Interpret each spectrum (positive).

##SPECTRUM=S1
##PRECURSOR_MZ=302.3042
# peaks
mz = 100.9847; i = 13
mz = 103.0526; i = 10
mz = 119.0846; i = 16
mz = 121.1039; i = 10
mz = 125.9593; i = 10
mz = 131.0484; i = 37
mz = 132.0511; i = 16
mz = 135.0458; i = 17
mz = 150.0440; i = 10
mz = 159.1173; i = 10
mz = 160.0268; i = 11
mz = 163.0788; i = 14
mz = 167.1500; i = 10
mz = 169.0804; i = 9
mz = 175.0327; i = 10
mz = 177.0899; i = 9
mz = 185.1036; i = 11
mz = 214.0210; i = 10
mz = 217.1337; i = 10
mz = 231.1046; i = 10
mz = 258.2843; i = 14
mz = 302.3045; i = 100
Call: Best ion formula, uncertain: C18H40NO2+. Eluted at 8.1 min.

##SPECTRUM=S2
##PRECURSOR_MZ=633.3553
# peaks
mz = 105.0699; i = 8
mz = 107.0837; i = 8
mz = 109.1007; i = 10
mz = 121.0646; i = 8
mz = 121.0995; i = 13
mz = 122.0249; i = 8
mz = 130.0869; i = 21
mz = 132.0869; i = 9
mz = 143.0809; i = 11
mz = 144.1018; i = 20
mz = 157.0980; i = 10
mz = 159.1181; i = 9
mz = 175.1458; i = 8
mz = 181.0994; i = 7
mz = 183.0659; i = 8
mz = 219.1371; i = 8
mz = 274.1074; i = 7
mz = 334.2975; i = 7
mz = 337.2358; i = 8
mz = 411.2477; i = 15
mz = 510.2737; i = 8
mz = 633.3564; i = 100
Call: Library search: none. No formula scored well. Fragments with one fitting formula: 144.1018 C7H14NO2+, 143.0809 C6H11N2O2+, 121.0646 C8H9O+, 109.1007 C8H13+, 105.0699 C8H9+. Eluted at 8.2 min.

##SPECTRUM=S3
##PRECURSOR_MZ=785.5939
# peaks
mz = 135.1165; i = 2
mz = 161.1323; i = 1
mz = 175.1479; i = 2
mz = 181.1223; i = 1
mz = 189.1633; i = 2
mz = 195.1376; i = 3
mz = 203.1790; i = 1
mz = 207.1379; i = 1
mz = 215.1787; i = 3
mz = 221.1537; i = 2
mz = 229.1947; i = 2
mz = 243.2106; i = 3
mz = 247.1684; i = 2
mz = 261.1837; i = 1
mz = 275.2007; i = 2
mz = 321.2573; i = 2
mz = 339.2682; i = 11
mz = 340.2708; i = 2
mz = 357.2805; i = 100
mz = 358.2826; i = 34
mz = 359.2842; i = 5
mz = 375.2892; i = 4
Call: The ion is C48H81O8+. Eluted at 8.3 min.

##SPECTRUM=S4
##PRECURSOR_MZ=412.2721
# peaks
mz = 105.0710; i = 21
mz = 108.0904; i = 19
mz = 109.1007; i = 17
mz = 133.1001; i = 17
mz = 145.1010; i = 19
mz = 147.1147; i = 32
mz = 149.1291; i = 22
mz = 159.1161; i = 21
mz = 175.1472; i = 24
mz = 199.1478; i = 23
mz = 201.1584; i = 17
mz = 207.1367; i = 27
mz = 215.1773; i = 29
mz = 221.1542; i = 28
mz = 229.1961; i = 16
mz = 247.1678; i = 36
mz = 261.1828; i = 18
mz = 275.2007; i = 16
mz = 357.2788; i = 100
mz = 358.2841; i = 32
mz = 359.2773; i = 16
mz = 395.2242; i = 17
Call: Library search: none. No formula scored well. Fragments with one fitting formula: 159.1161 C12H15+, 145.1010 C11H13+, 133.1001 C10H13+, 109.1007 C8H13+. Eluted at 8.4 min.

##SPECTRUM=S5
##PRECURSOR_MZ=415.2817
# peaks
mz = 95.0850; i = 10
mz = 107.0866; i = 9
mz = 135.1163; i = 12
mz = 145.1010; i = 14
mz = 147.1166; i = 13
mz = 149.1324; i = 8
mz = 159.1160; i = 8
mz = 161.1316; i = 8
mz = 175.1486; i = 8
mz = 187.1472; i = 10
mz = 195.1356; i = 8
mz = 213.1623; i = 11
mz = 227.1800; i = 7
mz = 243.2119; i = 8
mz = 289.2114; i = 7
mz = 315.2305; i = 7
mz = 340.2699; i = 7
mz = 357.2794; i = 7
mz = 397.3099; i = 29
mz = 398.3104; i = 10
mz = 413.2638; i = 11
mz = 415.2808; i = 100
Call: The ion is C24H40NaO4+. Eluted at 8.4 min.

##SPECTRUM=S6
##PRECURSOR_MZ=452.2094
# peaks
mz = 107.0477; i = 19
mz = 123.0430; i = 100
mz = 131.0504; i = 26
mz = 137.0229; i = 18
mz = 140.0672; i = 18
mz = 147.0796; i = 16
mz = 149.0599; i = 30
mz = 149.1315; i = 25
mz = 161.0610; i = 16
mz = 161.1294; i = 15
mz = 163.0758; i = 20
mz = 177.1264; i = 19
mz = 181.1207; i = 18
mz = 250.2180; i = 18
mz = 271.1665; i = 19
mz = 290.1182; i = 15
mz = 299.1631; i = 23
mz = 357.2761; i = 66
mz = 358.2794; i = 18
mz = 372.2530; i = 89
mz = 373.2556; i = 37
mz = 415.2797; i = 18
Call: Best ion formula, uncertain: C23H34NO6S+. Confidence 0.66. Eluted at 8.5 min.
Assigned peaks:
372.2530 = C23H34NO3+ loss of SO3
299.1631 = C19H23O3+ loss of C4H11NO3S
177.1264 = C12H17O+
163.0758 = C10H11O2+
149.1315 = C11H17+
149.0599 = C9H9O2+
147.0796 = C10H11O+
137.0229 = C7H5O3+
123.0430 = C7H7O2+
Chance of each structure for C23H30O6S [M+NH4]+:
Luseogliflozin, CCOc1ccc(Cc2cc(C3SC(CO)C(O)C(O)C3O)c(OC)cc2C)cc1 (0.15)
other (0.85)

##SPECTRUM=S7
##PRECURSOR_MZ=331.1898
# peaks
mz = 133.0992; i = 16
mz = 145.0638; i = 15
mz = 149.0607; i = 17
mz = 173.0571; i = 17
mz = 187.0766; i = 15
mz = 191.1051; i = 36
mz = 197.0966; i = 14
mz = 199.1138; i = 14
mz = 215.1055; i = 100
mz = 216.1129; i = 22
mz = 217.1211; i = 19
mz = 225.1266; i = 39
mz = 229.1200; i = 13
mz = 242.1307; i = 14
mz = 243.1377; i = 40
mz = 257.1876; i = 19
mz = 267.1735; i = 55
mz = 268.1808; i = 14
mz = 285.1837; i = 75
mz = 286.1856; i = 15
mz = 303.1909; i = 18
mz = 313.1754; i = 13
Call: [M+H]+ of C20H26O4; a weak lead is Carnosol, CC(C)c1cc2c(c(O)c1O)C13CCCC(C)(C)C1CC2OC3=O or something close to it. Confidence 0.55. Eluted at 8.5 min.
Assigned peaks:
285.1837 = C19H25O2+ loss of CH2O2
268.1808 = C19H24O+•
267.1735 = C19H23O+ loss of CH2O2 + H2O
243.1377 = C16H19O2+ loss of C4H8O2
225.1266 = C16H17O+ loss of C4H10O3
217.1211 = C14H17O2+ loss of C6H10O2
216.1129 = C14H16O2+•
215.1055 = C14H15O2+ loss of C6H12O2
191.1051 = C12H15O2+ loss of C8H12O2
145.0638 = C10H9O+ loss of C10H18O3
Chance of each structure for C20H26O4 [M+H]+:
Carnosol, CC(C)c1cc2c(c(O)c1O)C13CCCC(C)(C)C1CC2OC3=O (0.49)
CC(C)c1cc(O)c2c(c1O)C1CC3C(C)(C)CCCC23C(=O)O1 (0.06)
CC(C)c1cc2c(c(O)c1O)C1C3CCC(C)(C)C1CC2OC3=O (0.05)
CC(C)c1cc2c(c(O)c1O)C1(C(=O)O)CCCC3(C)CC31CC2 (0.04)
other (0.36)

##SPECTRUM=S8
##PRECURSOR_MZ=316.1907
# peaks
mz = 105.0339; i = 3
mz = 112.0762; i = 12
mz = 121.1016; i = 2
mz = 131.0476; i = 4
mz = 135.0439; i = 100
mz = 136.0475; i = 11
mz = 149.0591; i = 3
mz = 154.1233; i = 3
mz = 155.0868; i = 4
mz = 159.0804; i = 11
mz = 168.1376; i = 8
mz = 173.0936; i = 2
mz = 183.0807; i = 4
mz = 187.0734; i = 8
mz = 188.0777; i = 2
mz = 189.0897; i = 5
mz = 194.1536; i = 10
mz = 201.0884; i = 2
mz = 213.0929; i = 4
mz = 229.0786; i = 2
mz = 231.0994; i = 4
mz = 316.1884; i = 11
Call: [M+H]+ of C19H25NO3, probably piperettine, O=C(CCCCC=Cc1ccc2c(c1)OCO2)N1CCCCC1. Class: Benzodioxoles. Confidence 0.77. Eluted at 8.6 min.
Assigned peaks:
316.1884 = precursor
194.1536 = C12H20NO+ (*C=CCCCCC(=O)N1CCCCC1)
189.0897 = C12H13O2+ (*CCCC=Cc1ccc2c(c1)OCO2)
183.0807 = C13H11O+ loss of C6H15NO2
168.1376 = C10H18NO+ (*CCCCC(=O)N1CCCCC1)
159.0804 = C11H11O+ loss of C8H15NO2
135.0439 = C8H7O2+ loss of C11H19NO
112.0762 = C6H10NO+ (*C(=O)N1CCCCC1)
Chance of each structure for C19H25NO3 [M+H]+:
piperettine, O=C(CCCCC=Cc1ccc2c(c1)OCO2)N1CCCCC1 (0.77)
other (0.23)

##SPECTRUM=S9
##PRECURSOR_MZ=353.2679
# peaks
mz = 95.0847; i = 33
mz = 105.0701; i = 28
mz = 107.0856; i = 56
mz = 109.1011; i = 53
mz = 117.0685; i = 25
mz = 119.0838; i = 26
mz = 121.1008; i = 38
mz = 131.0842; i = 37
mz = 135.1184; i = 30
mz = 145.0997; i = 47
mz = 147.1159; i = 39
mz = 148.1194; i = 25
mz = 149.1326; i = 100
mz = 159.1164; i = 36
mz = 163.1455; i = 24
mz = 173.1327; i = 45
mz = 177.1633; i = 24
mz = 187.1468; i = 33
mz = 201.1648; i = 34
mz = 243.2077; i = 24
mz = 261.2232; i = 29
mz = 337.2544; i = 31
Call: The ion is C21H37O4+. Eluted at 8.6 min.

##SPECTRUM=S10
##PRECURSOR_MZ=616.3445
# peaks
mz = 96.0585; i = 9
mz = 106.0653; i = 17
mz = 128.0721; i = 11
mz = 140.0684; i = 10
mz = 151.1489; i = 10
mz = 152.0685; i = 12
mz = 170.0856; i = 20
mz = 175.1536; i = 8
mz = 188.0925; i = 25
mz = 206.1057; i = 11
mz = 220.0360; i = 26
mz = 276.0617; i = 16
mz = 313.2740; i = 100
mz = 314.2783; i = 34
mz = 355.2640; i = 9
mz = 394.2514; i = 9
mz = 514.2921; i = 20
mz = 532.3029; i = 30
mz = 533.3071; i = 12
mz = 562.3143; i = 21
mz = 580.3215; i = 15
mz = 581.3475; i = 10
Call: Best ion formula, uncertain: C27H55NO12P+. Confidence 0.54. Eluted at 8.8 min.
Assigned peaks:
580.3215 = C27H51NO10P+ loss of 2 H2O
562.3143 = C27H49NO9P+ loss of 3 H2O
532.3029 = C26H47NO8P+ loss of CH8O4
514.2921 = C26H45NO7P+ loss of CH10O5
313.2740 = C19H37O3+
276.0617 = C10H15NO6P+
220.0360 = C7H11NO5P+
106.0653 = C7H8N+
Chance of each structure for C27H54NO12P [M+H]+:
CCCCCCCCCCCCCCCC(=O)OC(CO)COP(=O)(O)OCCNCC1(O)OCC(O)C(O)C1O (0.15)
CCCCCCCCCCCCCCCC(=O)OCC(O)COP(=O)(O)OCCNCC1(O)OCC(O)C(O)C1O (0.08)
other (0.77)

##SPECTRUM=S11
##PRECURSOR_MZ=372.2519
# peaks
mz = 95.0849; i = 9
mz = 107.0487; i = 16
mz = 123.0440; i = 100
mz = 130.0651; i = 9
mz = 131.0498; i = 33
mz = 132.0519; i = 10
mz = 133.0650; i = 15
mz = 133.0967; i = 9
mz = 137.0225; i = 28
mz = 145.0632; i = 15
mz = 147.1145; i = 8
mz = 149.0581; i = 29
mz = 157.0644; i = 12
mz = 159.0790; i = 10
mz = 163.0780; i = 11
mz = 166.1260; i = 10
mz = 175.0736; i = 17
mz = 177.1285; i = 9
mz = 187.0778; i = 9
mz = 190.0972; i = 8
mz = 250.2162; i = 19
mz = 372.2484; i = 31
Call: Best ion formula, uncertain: C23H34NO3+. This scan alone may not settle the call. Confidence 0.76. Eluted at 8.9 min.
Assigned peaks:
372.2484 = precursor
250.2162 = C16H28NO+ loss of C7H6O2
159.0790 = C11H11O+
157.0644 = C11H9O+
137.0225 = C7H5O3+
133.0650 = C9H9O+
130.0651 = C9H8N+
123.0440 = C7H7O2+
107.0487 = C7H7O+
95.0849 = C7H11+

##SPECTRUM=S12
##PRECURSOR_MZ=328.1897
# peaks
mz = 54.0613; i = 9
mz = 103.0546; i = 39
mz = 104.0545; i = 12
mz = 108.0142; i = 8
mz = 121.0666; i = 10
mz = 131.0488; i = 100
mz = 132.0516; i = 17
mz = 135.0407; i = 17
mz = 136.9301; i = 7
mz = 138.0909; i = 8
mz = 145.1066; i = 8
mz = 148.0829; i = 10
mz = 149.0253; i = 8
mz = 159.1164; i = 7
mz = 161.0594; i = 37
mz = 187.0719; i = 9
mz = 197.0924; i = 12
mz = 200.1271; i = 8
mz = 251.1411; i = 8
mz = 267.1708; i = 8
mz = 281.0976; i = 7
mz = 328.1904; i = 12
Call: Best ion formula, uncertain: C20H26NO3+. Confidence 0.89. Eluted at 8.9 min.
Assigned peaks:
328.1904 = precursor
251.1411 = C18H19O+ loss of C2H7NO2
200.1271 = C10H18NO3+ loss of C10H8
161.0594 = C10H9O2+ loss of C10H17NO
159.1164 = C12H15+ loss of C8H11NO3
138.0909 = C8H12NO+ loss of C12H14O2
131.0488 = C9H7O+ loss of C11H19NO2
103.0546 = C8H7+

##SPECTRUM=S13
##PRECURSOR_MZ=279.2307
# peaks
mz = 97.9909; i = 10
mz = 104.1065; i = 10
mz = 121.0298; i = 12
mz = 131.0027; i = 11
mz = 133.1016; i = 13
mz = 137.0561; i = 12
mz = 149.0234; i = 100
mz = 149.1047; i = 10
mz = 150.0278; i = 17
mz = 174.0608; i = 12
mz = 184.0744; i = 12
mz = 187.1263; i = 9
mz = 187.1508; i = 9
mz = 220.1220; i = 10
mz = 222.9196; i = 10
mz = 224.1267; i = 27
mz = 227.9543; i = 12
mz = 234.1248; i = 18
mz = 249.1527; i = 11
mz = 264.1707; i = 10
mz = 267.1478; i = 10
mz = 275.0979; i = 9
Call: The ion is C18H31O2+. This scan alone may not settle the call. Much of the strong signal is not assigned to this ion. Eluted at 8.9 min.

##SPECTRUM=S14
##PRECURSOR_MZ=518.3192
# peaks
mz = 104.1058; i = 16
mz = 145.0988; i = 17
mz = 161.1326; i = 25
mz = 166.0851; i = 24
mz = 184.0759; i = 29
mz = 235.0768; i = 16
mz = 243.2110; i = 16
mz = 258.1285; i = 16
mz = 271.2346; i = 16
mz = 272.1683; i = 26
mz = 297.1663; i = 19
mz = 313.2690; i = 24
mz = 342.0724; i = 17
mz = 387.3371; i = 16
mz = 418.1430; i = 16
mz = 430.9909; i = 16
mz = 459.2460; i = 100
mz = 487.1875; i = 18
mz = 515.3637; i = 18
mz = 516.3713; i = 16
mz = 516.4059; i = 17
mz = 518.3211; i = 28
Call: The ion is C24H50NNaO7P+. This scan alone may not settle the call. Eluted at 9.2 min.

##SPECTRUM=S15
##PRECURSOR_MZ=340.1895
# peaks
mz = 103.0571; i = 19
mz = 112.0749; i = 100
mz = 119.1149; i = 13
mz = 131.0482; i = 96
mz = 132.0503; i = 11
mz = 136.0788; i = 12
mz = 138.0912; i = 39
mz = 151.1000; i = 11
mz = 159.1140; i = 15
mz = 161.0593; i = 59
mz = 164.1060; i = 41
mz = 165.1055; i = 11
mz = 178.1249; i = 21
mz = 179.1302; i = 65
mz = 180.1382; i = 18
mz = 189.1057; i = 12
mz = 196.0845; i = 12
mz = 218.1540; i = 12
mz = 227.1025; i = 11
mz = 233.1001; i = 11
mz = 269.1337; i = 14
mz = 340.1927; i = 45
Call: Best ion formula, uncertain: C21H26NO3+. Confidence 0.77. Eluted at 9.2 min.
Assigned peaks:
340.1927 = precursor
218.1540 = C14H20NO+ loss of C7H6O2
180.1382 = C11H18NO+ loss of C10H8O2
179.1302 = C11H17NO+•
164.1060 = C10H14NO+ loss of C11H12O2
161.0593 = C10H9O2+ loss of C11H17NO
138.0912 = C8H12NO+
131.0482 = C9H7O+
112.0749 = C6H10NO+

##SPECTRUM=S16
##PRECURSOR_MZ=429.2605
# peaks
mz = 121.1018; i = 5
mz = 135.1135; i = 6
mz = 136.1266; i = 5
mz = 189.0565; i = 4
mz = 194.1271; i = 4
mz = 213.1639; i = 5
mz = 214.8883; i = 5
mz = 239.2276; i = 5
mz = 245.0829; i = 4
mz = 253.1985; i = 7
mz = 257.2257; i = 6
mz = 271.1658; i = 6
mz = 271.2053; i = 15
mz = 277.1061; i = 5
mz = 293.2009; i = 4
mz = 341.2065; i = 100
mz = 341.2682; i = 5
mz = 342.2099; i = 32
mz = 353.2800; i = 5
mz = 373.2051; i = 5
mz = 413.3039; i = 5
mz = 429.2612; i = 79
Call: Best ion formula, uncertain: C24H38NaO5+. Confidence 0.80. Eluted at 9.4 min.
Assigned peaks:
429.2612 = precursor
341.2682 = C20H37O4+ loss of C4HNaO
341.2065 = C20H30NaO3+ loss of C4H8O2
271.2053 = C19H27O+ loss of C5H11NaO4
271.1658 = C16H24NaO2+ loss of C8H14O3
257.2257 = C19H29+ loss of C5H9NaO5
213.1639 = C16H21+
121.1018 = C9H13+

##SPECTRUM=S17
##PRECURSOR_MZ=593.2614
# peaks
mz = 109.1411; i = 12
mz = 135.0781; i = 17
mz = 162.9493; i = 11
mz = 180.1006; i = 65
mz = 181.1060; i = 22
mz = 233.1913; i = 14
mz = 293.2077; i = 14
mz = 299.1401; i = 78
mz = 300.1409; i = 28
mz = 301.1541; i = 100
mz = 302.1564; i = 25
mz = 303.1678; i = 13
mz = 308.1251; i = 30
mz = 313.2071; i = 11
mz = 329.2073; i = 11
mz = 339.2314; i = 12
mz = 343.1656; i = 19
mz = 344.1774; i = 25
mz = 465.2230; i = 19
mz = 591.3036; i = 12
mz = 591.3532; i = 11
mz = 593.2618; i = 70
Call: Likely formula C34H38N2O6 ([M+Na]+, ion C34H38N2NaO6+). This ion alone may not settle the call. Confidence 0.78. Eluted at 9.5 min.
Assigned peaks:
593.2618 = precursor
465.2230 = C26H34NaO6+ loss of C8H4N2
344.1774 = C24H24O2+•
339.2314 = C23H31O2+
308.1251 = C17H19NNaO3+
303.1678 = C15H24N2NaO3+
299.1401 = C20H20NaO+
180.1006 = C10H14NO2+
135.0781 = C7H12NaO+

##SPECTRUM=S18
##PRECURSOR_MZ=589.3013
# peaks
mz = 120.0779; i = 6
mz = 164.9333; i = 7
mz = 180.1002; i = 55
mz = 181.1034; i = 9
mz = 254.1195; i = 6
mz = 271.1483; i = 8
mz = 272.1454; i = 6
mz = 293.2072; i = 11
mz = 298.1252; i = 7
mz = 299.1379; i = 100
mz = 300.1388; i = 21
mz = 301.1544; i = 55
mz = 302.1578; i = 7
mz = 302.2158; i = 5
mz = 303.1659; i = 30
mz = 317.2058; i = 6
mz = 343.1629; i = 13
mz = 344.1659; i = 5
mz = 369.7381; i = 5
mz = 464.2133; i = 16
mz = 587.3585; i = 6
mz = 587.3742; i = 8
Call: Likely formula C33H40N4O6 ([M+H]+, ion C33H41N4O6+). Confidence 0.90. Eluted at 9.5 min.
Assigned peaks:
343.1629 = C19H23N2O4+
317.2058 = C15H29N2O5+
303.1659 = C12H23N4O5+
301.1544 = C17H21N2O3+
299.1379 = C17H19N2O3+
293.2072 = C13H29N2O5+
271.1483 = C21H19+
180.1002 = C8H12N4O+•

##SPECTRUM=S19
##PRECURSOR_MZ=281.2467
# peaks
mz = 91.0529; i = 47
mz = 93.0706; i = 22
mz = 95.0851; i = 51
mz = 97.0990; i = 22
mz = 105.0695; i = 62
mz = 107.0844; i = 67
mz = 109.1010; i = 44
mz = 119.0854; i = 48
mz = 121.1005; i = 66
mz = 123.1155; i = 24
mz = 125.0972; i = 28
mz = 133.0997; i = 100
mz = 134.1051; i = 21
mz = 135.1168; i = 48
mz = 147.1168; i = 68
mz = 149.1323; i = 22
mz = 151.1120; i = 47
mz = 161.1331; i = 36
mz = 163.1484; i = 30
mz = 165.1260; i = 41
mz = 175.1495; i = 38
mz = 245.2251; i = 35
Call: The ion is C18H33O2+. Confidence 1.00. Eluted at 9.6 min.
Assigned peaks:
245.2251 = C18H29+ loss of 2 H2O
165.1260 = C11H17O+ loss of C7H16O
163.1484 = C12H19+ loss of C6H14O2
151.1120 = C10H15O+ loss of C8H18O
149.1323 = C11H17+ loss of C7H16O2
147.1168 = C11H15+ loss of C7H18O2
135.1168 = C10H15+ loss of C8H18O2
123.1155 = C9H15+ loss of C9H18O2
121.1005 = C9H13+ loss of C9H20O2
119.0854 = C9H11+ loss of C9H22O2
109.1010 = C8H13+ loss of C10H20O2
107.0844 = C8H11+ loss of C10H22O2
105.0695 = C8H9+ loss of C10H24O2
95.0851 = C7H11+ loss of C11H22O2
93.0706 = C7H9+ loss of C11H24O2

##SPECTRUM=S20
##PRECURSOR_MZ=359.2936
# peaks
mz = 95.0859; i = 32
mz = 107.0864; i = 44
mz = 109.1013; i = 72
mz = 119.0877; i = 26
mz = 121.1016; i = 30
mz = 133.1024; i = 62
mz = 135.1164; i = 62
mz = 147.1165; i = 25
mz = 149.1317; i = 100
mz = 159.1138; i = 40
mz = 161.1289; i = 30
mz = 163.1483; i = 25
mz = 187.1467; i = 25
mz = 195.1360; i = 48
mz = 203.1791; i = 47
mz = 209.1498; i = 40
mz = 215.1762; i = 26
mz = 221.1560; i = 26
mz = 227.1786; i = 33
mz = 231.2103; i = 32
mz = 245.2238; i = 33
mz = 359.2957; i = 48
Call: The ion is C24H39O2+. Eluted at 9.7 min.

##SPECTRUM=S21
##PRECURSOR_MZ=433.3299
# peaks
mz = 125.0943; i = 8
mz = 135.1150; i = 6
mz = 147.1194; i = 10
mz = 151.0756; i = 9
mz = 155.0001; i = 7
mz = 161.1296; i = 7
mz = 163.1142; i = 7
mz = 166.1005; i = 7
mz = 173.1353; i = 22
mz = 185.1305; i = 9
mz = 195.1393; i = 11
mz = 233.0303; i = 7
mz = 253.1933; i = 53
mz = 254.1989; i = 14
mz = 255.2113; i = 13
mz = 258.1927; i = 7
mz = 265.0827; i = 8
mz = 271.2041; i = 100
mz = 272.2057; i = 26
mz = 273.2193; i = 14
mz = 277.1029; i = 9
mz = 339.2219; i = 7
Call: Likely formula C27H44O4 ([M+H]+, ion C27H45O4+). Eluted at 9.8 min.

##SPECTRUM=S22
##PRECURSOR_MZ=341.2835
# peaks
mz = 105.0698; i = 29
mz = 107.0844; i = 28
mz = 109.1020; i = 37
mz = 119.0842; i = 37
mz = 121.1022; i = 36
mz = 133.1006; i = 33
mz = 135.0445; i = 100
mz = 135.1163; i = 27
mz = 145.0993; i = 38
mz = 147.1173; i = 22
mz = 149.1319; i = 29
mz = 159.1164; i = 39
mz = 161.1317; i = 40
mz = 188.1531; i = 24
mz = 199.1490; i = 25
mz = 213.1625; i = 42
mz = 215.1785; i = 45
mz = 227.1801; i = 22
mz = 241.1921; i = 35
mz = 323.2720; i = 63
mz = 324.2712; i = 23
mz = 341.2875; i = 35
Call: The ion is C24H37O+. This scan alone may not settle the call. Eluted at 9.9 min.

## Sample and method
Organisms in the study include: Homo sapiens, Rattus norvegicus
Instrument: maXis
Preparation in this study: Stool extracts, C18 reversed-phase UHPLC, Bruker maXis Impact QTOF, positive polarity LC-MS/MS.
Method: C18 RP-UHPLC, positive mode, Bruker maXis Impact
Material: stool
Project: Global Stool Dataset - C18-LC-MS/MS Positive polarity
